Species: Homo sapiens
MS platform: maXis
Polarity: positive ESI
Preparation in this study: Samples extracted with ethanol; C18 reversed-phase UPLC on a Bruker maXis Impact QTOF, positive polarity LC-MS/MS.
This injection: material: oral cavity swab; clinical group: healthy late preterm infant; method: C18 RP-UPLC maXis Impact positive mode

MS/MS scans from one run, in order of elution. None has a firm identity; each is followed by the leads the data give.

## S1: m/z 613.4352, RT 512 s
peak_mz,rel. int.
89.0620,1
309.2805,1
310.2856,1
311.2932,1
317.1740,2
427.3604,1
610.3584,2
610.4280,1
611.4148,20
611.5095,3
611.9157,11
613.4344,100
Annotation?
Ion formula probably C32H62NaO9+. Another ion of the same compound would help confirm this.

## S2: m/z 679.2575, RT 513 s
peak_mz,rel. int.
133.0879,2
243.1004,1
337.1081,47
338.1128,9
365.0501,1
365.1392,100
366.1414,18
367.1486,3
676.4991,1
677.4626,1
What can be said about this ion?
Formula candidates: C33H43O15+ (score 0.29, explains 93%).

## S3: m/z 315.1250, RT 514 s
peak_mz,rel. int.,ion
105.0356,42,C7H5O+
106.0383,4,
149.0616,100,C9H9O2+
150.0651,11,
Identity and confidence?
[M+H]+ of C18H18O5; probably Diethylene glycol dibenzoate, O=C(OCCOCCOC(=O)c1ccccc1)c1ccccc1 or a near isomer. Confidence 0.89.
Structure candidates for C18H18O5 [M+H]+, most likely first: 45% Diethylene glycol dibenzoate, O=C(OCCOCCOC(=O)c1ccccc1)c1ccccc1; 55% none of these

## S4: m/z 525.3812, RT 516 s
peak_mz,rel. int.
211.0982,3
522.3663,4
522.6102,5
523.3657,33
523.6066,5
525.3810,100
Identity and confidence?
Ion formula probably C28H54NaO7+. A better scan would help confirm this.

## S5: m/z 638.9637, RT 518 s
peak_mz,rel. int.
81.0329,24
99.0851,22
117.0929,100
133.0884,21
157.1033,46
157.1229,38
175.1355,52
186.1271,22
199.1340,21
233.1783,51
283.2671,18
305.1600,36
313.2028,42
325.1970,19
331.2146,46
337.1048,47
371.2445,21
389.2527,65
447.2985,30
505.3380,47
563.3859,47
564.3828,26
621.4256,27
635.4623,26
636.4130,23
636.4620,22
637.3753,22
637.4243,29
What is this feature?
By mass alone: 117.0929 C6H13O2+.

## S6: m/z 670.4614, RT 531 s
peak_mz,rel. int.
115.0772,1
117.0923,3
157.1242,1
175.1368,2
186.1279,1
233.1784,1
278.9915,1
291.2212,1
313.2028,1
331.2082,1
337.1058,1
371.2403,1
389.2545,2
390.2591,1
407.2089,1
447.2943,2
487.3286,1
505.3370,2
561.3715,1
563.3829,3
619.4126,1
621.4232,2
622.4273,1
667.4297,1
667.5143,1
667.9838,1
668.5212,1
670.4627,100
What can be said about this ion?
By mass alone: 157.1242 C9H17O2+, 115.0772 C6H11O2+.

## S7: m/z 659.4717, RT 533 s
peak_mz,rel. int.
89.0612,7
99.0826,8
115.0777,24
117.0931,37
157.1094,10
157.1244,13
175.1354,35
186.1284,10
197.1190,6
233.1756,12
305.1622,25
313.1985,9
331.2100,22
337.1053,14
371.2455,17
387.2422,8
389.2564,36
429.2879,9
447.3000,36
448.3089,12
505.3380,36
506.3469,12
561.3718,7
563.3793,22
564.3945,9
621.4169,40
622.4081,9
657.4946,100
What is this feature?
By mass alone: 157.1244 C9H17O2+, 117.0931 C6H13O2+, 89.0612 C4H9O2+.

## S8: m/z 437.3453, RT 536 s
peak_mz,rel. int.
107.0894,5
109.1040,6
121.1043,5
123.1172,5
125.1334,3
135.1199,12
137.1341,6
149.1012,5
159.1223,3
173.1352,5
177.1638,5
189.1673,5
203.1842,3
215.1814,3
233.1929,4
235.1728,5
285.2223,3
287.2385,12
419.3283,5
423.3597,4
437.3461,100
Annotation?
The ion is C30H45O2+. A better scan would help confirm this.

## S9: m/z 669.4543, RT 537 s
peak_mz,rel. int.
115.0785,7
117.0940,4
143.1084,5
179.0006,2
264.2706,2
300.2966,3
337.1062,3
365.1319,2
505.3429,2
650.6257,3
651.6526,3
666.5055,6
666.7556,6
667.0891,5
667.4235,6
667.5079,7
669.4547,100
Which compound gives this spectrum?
Ion formula probably C35H67NaO8P+. Another ion of the same compound would help confirm this.

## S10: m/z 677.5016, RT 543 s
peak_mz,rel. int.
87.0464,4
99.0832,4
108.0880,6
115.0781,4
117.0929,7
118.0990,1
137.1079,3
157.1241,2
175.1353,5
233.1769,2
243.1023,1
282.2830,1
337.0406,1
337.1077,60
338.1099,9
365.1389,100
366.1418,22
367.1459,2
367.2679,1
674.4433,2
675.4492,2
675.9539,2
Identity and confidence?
Ion formula probably C37H70N2NaO7+. A better scan would help confirm this.

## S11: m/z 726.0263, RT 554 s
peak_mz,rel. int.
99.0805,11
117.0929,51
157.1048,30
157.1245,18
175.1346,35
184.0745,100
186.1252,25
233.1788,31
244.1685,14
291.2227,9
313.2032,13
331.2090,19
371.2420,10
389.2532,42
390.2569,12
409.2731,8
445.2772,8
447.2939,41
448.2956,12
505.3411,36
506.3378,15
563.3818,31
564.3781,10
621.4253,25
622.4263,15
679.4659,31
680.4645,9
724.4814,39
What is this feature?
By mass alone: 157.1245 C9H17O2+, 117.0929 C6H13O2+.

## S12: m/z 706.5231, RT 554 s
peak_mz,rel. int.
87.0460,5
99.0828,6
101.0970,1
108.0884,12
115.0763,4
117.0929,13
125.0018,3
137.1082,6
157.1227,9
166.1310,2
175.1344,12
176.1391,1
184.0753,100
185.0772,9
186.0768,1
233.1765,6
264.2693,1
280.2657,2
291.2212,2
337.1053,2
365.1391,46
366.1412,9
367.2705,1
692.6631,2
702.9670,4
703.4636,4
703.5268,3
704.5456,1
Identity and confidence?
By mass alone: 137.1082 C8H13N2+, 117.0929 C6H13O2+, 87.0460 C4H7O2+.

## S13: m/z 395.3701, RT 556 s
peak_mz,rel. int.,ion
81.0729,27,
93.0722,10,
95.0876,19,C7H11+
105.0722,22,
107.0868,28,C8H11+
109.1033,16,C8H13+
117.0712,35,C9H9+
119.0853,33,C9H11+
123.1189,12,C9H15+
125.1343,11,C9H17+
131.0874,42,C10H11+
133.1027,54,C10H13+
135.1181,20,C10H15+
143.0862,11,C11H11+
145.1033,100,C11H13+
146.1062,19,
147.1187,54,C11H15+
157.1047,28,
159.1182,79,C12H15+
161.1342,23,C12H17+
173.1350,32,
185.1342,14,C14H17+
199.1502,28,C15H19+
213.1656,16,C16H21+
227.1799,13,C17H23+
255.2108,11,C19H27+
301.2909,10,C22H37+ (C7H10 lost)
395.3717,70,C29H47+ precursor
What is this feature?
C29H47+; most likely C29H50O2 as [M+H-2H2O]+. No structure assigned. Likely class: Steroids and steroid derivatives. Confidence 0.89.

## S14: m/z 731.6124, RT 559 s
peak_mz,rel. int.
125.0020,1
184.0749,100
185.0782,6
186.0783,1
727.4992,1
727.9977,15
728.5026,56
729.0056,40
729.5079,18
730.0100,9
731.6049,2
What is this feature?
The ion is C41H84N2O6P+. Some main peaks are unassigned, so the spectrum may be mixed.

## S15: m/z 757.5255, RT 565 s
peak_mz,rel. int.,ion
99.0828,1,
115.0784,1,
117.0925,4,C6H13O2+
157.1066,2,
157.1224,1,C9H17O2+
175.1353,3,
184.0751,20,
185.0786,1,
186.1263,2,
233.1749,2,
291.2179,1,
313.1976,1,
331.2086,2,
389.2525,4,
447.2948,5,
448.2978,1,
505.3407,4,
506.3413,1,
561.3623,1,C31H55NaO5P+
563.3777,4,
564.3892,1,
621.4221,4,
622.4229,1,
679.4670,2,
680.4708,1,
737.5106,2,
755.5609,1,
757.5250,100,C42H75N2NaO6P+ precursor
Annotation?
Ion formula probably C42H75N2NaO6P+. Another ion of the same compound would help confirm this. Confidence 0.87.

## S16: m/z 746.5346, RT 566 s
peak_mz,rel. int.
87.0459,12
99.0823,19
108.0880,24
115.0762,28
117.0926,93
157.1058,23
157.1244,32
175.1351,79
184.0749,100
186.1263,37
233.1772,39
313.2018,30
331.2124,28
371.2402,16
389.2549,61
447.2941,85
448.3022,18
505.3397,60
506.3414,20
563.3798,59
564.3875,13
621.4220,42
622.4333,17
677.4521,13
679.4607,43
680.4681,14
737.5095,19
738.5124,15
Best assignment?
By mass alone: 157.1244 C9H17O2+, 99.0823 C6H11O+, 87.0459 C4H7O2+. Formula candidates: C47H72NO6+ (score 0.10, explains 89%).

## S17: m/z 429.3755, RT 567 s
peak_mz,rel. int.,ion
93.0717,7,C7H9+
95.0873,13,C7H11+
109.1027,13,C8H13+
121.0656,6,C8H9O+
121.1017,10,C9H13+
133.1027,5,C10H13+
135.1169,10,C10H15+
145.0975,6,
147.1196,9,
149.1320,9,C11H17+
157.1052,8,
159.1189,12,C12H15+
173.1334,7,C13H17+
175.1112,21,C12H15O+
177.1300,9,
253.1970,6,
393.3557,10,C29H45+ (2 H2O lost)
394.3550,6,
411.3632,27,C29H47O+ (H2O lost)
412.3691,9,
429.3731,100,C29H49O2+ precursor
Best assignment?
C29H49O2+; most likely C29H48O2 as [M+H]+. No structure assigned. Likely class: Steroids and steroid derivatives. A better scan would help confirm this. Confidence 0.77.
Structure candidates for C29H48O2 [M+H]+, most likely first: 40% CCC(CCC(C)C1CCC2C3C(=O)C=C4CC(O)CCC4(C)C3CCC12C)C(C)C; 7% CCC(CCC(C)C1CCC2C3C(C=O)=C4CC(O)CCC4(C)C3CCC12C)C(C)C; 4% CCC(CCC(C)C1CCC2C3C(=O)C(=O)C4CCCCC4(C)C3CCC12C)C(C)C; 3% 1alpha-Hydroxyvitamin D5, C=C1C(=CC=C2CCCC3(C)C2CCC3C(C)CCC(CC)C(C)C)CC(O)CC1O; 46% none of these

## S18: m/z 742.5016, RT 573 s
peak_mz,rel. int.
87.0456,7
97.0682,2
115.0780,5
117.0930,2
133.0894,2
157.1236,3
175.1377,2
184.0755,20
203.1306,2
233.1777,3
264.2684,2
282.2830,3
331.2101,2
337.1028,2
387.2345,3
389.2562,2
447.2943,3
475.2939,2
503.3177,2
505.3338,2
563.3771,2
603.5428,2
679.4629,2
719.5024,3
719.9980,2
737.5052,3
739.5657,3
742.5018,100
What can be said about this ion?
By mass alone: 117.0930 C6H13O2+, 87.0456 C4H7O2+.

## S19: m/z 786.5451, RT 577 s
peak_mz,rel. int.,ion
99.0827,1,
115.0768,1,C6H11O2+
117.0925,4,C6H13O2+
157.1049,4,
175.1349,5,C9H19O3+
184.0752,10,
186.1259,4,C11H17NNa+
215.1474,1,
233.1757,2,C12H25O4+
244.1675,1,
291.2188,1,
313.1998,2,
331.2106,1,
389.2523,4,
390.2595,1,
447.2950,6,
448.2958,1,
505.3392,4,
506.3434,1,
563.3798,4,
564.3848,1,
621.4223,4,
622.4227,1,
679.4618,2,
680.4739,1,
737.4977,2,
784.5880,1,
786.5463,100,C44H78NNaO7P+ precursor
Which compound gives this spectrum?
Ion formula probably C44H78NNaO7P+. Another ion of the same compound would help confirm this. Confidence 0.78.
